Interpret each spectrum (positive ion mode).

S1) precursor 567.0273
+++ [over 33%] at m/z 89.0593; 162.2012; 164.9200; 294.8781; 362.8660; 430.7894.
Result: Reads as inorganic or metal-containing ion. Retention time: 0.2 min. Collision energy 35.

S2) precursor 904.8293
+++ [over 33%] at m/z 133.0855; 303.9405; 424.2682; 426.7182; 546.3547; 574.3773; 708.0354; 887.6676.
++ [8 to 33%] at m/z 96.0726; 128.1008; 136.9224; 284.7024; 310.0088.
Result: Ion formula probably C57H110NO6+. A better scan would help confirm this. Much of the strong signal is not assigned to this ion. The spectrum may be mixed. Retention time: 0.2 min. Collision energy 35.

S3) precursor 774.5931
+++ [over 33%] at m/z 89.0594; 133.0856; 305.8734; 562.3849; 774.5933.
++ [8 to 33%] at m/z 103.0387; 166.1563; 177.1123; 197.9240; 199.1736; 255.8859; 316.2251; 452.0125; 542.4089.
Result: Ion formula probably C39H84NO13+. A better scan would help confirm this. Retention time: 0.2 min. Collision energy 35.

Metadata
Sample origin: Homo sapiens
MS platform: Obitrap ID-X Tribrid
Clinical group: deceased body donor
Time: 219 days post-mortem
Decomposition stage: Skeletonised
Material: tibial bone
Method: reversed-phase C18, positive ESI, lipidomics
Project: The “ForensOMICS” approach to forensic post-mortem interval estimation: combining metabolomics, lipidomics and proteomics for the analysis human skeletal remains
